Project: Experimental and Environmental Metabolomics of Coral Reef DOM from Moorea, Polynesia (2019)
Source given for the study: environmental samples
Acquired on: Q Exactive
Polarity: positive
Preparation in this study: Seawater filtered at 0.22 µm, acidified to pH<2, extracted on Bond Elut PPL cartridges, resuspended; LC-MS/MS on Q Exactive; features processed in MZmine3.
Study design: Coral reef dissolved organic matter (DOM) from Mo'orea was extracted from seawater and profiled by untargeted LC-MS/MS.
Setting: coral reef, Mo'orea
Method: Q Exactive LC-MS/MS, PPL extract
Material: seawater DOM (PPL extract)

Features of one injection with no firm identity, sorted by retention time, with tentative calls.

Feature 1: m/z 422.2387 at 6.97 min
83.0494:652[C5H7O+] 83.0857:417[C6H11+] 87.0442:493[C4H7O2+] 101.0598:469[C5H9O2+] 175.0965:484[C8H15O4+] 213.1118:999[C11H17O4+] 231.1217:429 341.1749:478 387.1853:799 405.1954:697
Call: Ion C19H36NO9+, likely [M+NH4]+ of C19H32O9; structure open. This scan alone may not settle the call. Confidence 0.90.

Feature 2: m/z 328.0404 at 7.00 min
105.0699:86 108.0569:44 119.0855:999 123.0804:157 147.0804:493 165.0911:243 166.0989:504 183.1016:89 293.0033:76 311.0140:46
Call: Small ions: 123.0804 C8H11O+, 119.0855 C9H11+, 105.0699 C8H9+. Ranked ion formulas (unconfirmed): C14H15ClNO4S+ 0.44.

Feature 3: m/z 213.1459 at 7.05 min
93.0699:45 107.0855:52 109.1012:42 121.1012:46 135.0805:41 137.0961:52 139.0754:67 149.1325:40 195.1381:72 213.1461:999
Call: Best ion formula, uncertain: C10H22NaO3+. This ion alone may not settle the call.

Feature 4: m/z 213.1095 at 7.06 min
93.0699:38[C7H9+] 107.0855:45[C8H11+] 109.1012:35[C8H13+] 121.1012:35[C9H13+] 135.0805:36[C9H11O+] 135.1168:35 139.0754:42[C8H11O2+] 177.1275:39 195.1380:52 213.1097:999[C9H18NaO4+ precursor]
Call: Best ion formula, uncertain: C9H18NaO4+. This scan alone may not settle the call. Confidence 0.74.

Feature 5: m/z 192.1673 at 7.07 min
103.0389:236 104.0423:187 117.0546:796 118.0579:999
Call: Unknown.

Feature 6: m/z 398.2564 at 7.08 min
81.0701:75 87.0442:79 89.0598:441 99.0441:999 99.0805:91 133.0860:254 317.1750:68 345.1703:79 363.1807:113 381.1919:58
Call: Small ions: 133.0860 C6H13O3+, 99.0805 C6H11O+, 99.0441 C5H7O2+, 89.0598 C4H9O2+, 87.0442 C4H7O2+, 81.0701 C6H9+.

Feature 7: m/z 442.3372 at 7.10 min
89.0598:47[C4H9O2+ from *COC(C)CO] 99.0442:78[C5H7O2+] 99.0805:48[C6H11O+] 115.0754:100[C6H11O2+] 117.0911:999[C6H13O2+] 175.1330:427[C9H19O3+] 233.1750:128[C12H25O4+] 251.1852:57[C12H27O5+] 425.3109:123[C21H45O8+]
Call: [M+NH4]+ of C21H44O8, probably PPG (7), CC(O)COC(C)COC(C)COC(C)COC(C)COC(C)COC(C)CO. Likely class: Organooxygen compounds. Confidence 0.73.
Candidates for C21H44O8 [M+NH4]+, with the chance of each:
PPG (7), CC(O)COC(C)COC(C)COC(C)COC(C)COC(C)COC(C)CO 73%
CC(O)COCC(C)OCC(C)OCC(C)OCC(C)OCC(C)OCC(C)O 4%
none of these 23%

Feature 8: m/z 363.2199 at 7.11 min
81.0700:414[C6H9+] 93.0699:464[C7H9+] 95.0855:304[C7H11+] 145.0682:260[C7H13OS+] 147.1168:294[C11H15+] 167.0889:523[C10H15S+] 309.1882:419[C18H29O2S+] 327.1987:687[C18H31O3S+] 345.2094:999[C18H33O4S+] 363.2202:735[C18H35O5S+ precursor]
Call: Best ion formula, uncertain: C18H35O5S+. Confidence 0.59.

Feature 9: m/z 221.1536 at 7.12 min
119.0856:370[C9H11+] 133.1013:386[C10H13+] 161.0962:399[C11H13O+] 161.1328:341[C12H17+] 177.1274:475[C12H17O+] 189.0547:383 193.1587:699[C13H21O+] 203.0702:933 203.1067:336 221.1534:999[C14H21O2+ precursor]
Call: Composition C14H21O2+; not identified further. Confidence 1.00.

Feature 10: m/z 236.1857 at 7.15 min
81.0700:82[C6H9+] 101.0598:999[C5H9O2+] 109.1012:72[C8H13+] 117.0549:141[C5H9O3+] 119.1065:103[C6H15O2+] 145.0648:109 159.0805:145 201.1273:128 208.1694:111 218.1215:82
Call: Ion C11H26NO4+, likely [M+NH4]+ of C11H22O4; structure open. Confidence 0.86.

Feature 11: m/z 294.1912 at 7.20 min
111.0441:380[C6H7O2+] 115.0754:250[C6H11O2+] 117.0910:444[C6H13O2+] 129.0546:142[C6H9O3+] 135.1016:155[C6H15O3+] 143.0703:247[C7H11O3+] 155.0704:319[C8H11O3+] 157.0497:164[C7H9O4+] 161.0810:225[C7H13O4+] 187.0965:999
Call: Ion C13H28NO6+, likely [M+NH4]+ of C13H24O6; structure open. Confidence 0.99.

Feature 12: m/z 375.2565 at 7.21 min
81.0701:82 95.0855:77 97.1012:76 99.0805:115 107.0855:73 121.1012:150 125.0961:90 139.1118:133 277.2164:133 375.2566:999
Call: Ranked ion formulas (unconfirmed): C20H39O4S+ 0.55. If right, neutral C20H38O4S, [M+H]+. Assuming C20H39O4S+: peaks explained: 277.2164 C18H29O2+, 139.1118 C9H15O+, 125.0961 C8H13O+, 121.1012 C9H13+, 107.0855 C8H11+, 99.0805 C6H11O+, 97.1012 C7H13+, 95.0855 C7H11+, 81.0701 C6H9+.

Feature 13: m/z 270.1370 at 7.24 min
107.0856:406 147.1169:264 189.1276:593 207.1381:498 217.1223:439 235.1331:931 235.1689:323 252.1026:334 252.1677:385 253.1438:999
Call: Small ions: 147.1169 C11H15+, 107.0856 C8H11+.

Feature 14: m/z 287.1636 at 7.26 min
81.0702:514[C6H9+] 95.0856:509[C7H11+] 107.0855:584[C8H11+] 109.1012:524[C8H13+] 119.0855:440[C9H11+] 121.1011:455[C9H13+] 133.1014:449[C10H13+] 149.0964:460[C10H13O+] 269.1548:586 287.1653:999[C18H23O3+ precursor]
Call: Best ion formula, uncertain: C18H23O3+. Confidence 0.88.
Candidates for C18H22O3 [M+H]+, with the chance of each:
CC12CC(=O)C3C4CCC(=O)C=C4CCC3C1CCC2=O 12%
CC12CCC3C4CCC(=O)C=C4CC(=O)C3C1CCC2=O 4%
CC12CCC3C(=O)CCC(=O)C=C=CCC3C1CCC2=O 4%
none of these 80%

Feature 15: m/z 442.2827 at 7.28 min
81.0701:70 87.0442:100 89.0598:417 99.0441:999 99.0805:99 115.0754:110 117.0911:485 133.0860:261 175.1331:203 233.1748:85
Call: Small ions: 133.0860 C6H13O3+, 117.0911 C6H13O2+, 115.0754 C6H11O2+, 99.0805 C6H11O+, 99.0441 C5H7O2+, 89.0598 C4H9O2+, 87.0442 C4H7O2+, 81.0701 C6H9+.

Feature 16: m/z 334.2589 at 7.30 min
193.1587:418 221.1538:999[C14H21O2+] 221.9924:334 239.1642:857[C14H23O3+] 299.1284:334 302.1462:393 316.1582:401 316.1937:392 317.1384:402 317.1756:507
Call: Ion C17H36NO5+, likely [M+NH4]+ of C17H32O5; structure open. Confidence 0.84.

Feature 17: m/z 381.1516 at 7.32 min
130.0500:258[C5H8NO3+] 131.0452:219[C4H7N2O3+] 165.9993:314[C4H8NO2S2+] 177.0330:999 205.9942:447[C6H8NO3S2+] 233.9892:210 251.9998:202[C7H10NO5S2+] 269.0263:249[C7H13N2O5S2+] 278.1244:180[C12H24NO2S2+] 381.1507:227[C15H29N2O5S2+ precursor]
Call: Best ion formula, uncertain: C15H29N2O5S2+. Confidence 0.61.

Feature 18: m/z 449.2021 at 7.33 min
87.0442:999[C4H7O2+] 99.0441:41[C5H7O2+] 105.0547:175[C4H9O3+] 155.0704:967[C8H11O3+] 173.0810:358[C8H13O4+] 191.0915:207[C8H15O5+] 241.1065:63[C12H17O5+] 259.1177:211[C12H19O6+] 277.1281:69[C12H21O7+]
Call: Tentatively CC(O)CC(=O)OC(C)CC(=O)OC(C)CC(=O)OC(C)CC(=O)OC(C)CC(=O)O (C20H32O11, [M+H]+). Likely class: Carboxylic acids and derivatives. Confidence 0.52.
Candidates, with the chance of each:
CC(O)CC(=O)OC(C)CC(=O)OC(C)CC(=O)OC(C)CC(=O)OC(C)CC(=O)O as [M+H]+ 52%
CC(O)CC(=O)OC(C)CC(=O)OCC(OC(=O)CC(C)OC(=O)CC(C)O)C(O)CO as [M+H-H2O]+ 6%
CC(O)CC(=O)OC(C)CC(=O)OCC(O)C(O)COC(=O)CC(C)OC(=O)CC(C)O as [M+H-H2O]+ 5%
CC(O)CC(=O)OC(C)CC(=O)OC(CO)C(CO)OC(=O)CC(C)OC(=O)CC(C)O as [M+H-H2O]+ 5%
CC(O)CC(=O)OCC(OC(=O)CC(C)O)C(COC(=O)CC(C)O)OC(=O)CC(C)O as [M+H-H2O]+ 4%
none of these 28%

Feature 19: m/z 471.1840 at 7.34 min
89.0599:20[C4H9O2+] 99.0442:29[C5H7O2+] 195.0630:271[C8H12NaO4+] 213.0736:181[C8H14NaO5+] 281.0998:445[C12H18NaO6+] 296.2306:32 299.1104:252[C12H20NaO7+] 367.1366:178[C16H24NaO8+] 385.1472:159[C16H26NaO9+] 471.1841:999[C20H32NaO11+ precursor]
Call: [M+Na]+ of C20H32O11, probably CC(O)CC(=O)OC(C)CC(=O)OC(C)CC(=O)OC(C)CC(=O)OC(C)CC(=O)O. Likely class: Carboxylic acids and derivatives. Confidence 0.76.
Candidates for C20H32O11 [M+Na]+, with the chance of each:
CC(O)CC(=O)OC(C)CC(=O)OC(C)CC(=O)OC(C)CC(=O)OC(C)CC(=O)O 76%
none of these 24%

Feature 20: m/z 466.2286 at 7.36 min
87.0441:673[C4H7O2+] 105.0547:118[C4H9O3+] 155.0703:999[C8H11O3+] 173.0809:350[C8H13O4+] 191.0914:176[C8H15O5+] 241.1070:98[C12H17O5+] 259.1177:380[C12H19O6+] 277.1284:159[C12H21O7+] 345.1547:78[C16H25O8+] 363.1652:52[C16H27O9+]
Call: [M+NH4]+ of C20H32O11, probably CC(O)CC(=O)OC(C)CC(=O)OC(C)CC(=O)OC(C)CC(=O)OC(C)CC(=O)O. Likely class: Carboxylic acids and derivatives. Confidence 0.74.
Candidates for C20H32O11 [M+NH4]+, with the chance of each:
CC(O)CC(=O)OC(C)CC(=O)OC(C)CC(=O)OC(C)CC(=O)OC(C)CC(=O)O 74%
none of these 26%

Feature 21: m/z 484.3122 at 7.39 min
87.0442:257[C4H7O2+] 89.0598:999[C4H9O2+] 99.0442:360[C5H7O2+] 133.0860:631[C6H13O3+] 145.1013:423[C11H13+] 149.0963:189[C10H13O+] 151.0756:195[C9H11O2+] 163.1119:325[C11H15O+] 191.1067:364[C12H15O2+] 209.1170:319[C12H17O3+]
Call: Ion C22H46NO10+, likely [M+NH4]+ of C22H42O10; structure open. Confidence 0.80.

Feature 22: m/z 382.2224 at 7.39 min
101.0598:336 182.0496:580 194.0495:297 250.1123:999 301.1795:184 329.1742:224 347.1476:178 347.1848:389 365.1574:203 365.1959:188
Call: Ion C20H32NO6+, likely [M+NH4]+ of C20H28O6; structure open. Some main peaks are unassigned, so the spectrum may be mixed.

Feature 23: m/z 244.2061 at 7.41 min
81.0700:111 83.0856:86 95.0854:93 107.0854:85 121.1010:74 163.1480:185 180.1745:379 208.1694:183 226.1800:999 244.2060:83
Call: Best ion formula, uncertain: C17H26N+. This scan alone may not settle the call. Some main peaks are unassigned, so the spectrum may be mixed.

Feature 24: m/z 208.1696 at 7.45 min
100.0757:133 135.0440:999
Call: Best ion formula, uncertain: C13H22NO+.

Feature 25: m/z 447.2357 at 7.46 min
89.0598:467[C4H9O2+] 103.0754:999[C5H11O2+] 145.1224:167[C8H17O2+]
Call: Ion C23H36NaO7+, likely [M+Na]+ of C23H36O7; structure open. This ion alone may not settle the call. Confidence 0.77.

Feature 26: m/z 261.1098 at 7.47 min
81.0701:40[C6H9+] 95.0856:58[C7H11+] 101.0598:62[C5H9O2+] 109.1012:52[C8H13+] 147.1168:46[C11H15+] 201.1272:40 243.1009:40 243.1382:63 243.1768:68 261.1099:999[C13H18NaO4+ precursor]
Call: Ion C13H18NaO4+, likely [M+Na]+ of C13H18O4; structure open. Confidence 0.85.

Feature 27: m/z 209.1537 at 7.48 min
93.0699:170[C7H9+] 107.0856:253[C8H11+] 121.1012:161[C9H13+] 135.0440:575 136.0475:999 149.0962:207[C10H13O+] 153.0911:171[C9H13O2+] 173.1326:174[C13H17+] 191.1431:313[C13H19O+] 209.1556:825[C13H21O2+ precursor]
Call: Ion C13H21O2+, likely [M+H]+ of C13H20O2; structure open. Confidence 0.94.

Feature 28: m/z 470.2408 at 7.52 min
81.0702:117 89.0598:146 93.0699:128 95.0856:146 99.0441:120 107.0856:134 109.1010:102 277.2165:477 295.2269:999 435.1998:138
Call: Small ions: 109.1010 C8H13+, 107.0856 C8H11+, 99.0441 C5H7O2+, 95.0856 C7H11+, 93.0699 C7H9+, 89.0598 C4H9O2+, 81.0702 C6H9+.

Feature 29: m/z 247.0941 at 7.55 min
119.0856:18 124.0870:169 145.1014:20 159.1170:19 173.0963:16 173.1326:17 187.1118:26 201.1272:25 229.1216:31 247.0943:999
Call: Ion C12H16NaO4+, likely [M+Na]+ of C12H16O4; structure open.

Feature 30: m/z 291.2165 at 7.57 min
81.0700:788[C6H9+] 99.0805:586[C6H11O+] 115.0754:794[C6H11O2+] 145.1012:492[C11H13+] 157.1223:968[C9H17O2+] 171.1170:518 231.1377:488 245.1535:649 273.1495:708 273.1858:999
Call: Best ion formula, uncertain: C15H31O5+. This scan alone may not settle the call. Confidence 0.74.

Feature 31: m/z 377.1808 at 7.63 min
87.0442:999[C4H7O2+] 101.0597:600[C5H9O2+] 119.0703:569[C5H11O3+] 155.0704:595[C8H11O3+] 173.0812:243[C8H13O4+] 187.0966:93[C9H15O4+] 205.1069:195[C9H17O5+] 292.1989:353 306.2141:120 359.1860:97
Call: Best ion formula, uncertain: C17H29O9+. Confidence 0.67.

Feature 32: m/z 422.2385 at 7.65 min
81.0701:137[C6H9+] 95.0856:148[C7H11+] 121.1012:161[C9H13+] 129.0910:153[C7H13O2+] 155.0706:135[C8H11O3+] 277.2166:999[C18H29O2+] 295.2272:269[C18H31O3+] 369.2644:306 387.2751:231 405.1913:136
Call: Ion C19H36NO9+, likely [M+NH4]+ of C19H32O9; structure open. This scan alone may not settle the call. Confidence 0.92.

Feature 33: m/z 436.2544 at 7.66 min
83.0493:999[C5H7O+] 87.0442:202[C4H7O2+] 101.0598:685[C5H9O2+ from *CCCCC(=O)O] 129.0184:290[C5H5O4+] 169.0862:344[C9H13O3+] 187.0966:239[C9H15O4+ from *CCCOC(=O)CCCCC(=O)O] 201.1116:238[C10H17O4+] 287.1489:178[C14H23O6+] 401.1973:197 419.2146:170
Call: [M+NH4]+ of C20H34O9, probably (AA-BD)2 linear, O=C(O)CCCCC(=O)OCCCCOC(=O)CCCCC(=O)OCCCCO. This scan alone may not settle the call. Confidence 0.73.
Candidates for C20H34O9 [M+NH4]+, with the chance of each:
(AA-BD)2 linear, O=C(O)CCCCC(=O)OCCCCOC(=O)CCCCC(=O)OCCCCO 73%
none of these 27%

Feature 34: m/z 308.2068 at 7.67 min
89.0598:341[C4H9O2+] 101.0597:103[C5H9O2+] 107.0703:155[C4H11O3+] 111.0440:164[C6H7O2+] 145.1223:223[C8H17O2+] 155.0703:278[C8H11O3+] 163.1329:573[C8H19O3+] 173.0809:999 217.1070:103 255.1592:78[C14H23O4+]
Call: Composition C14H30NO6+; not identified further. Confidence 1.00.
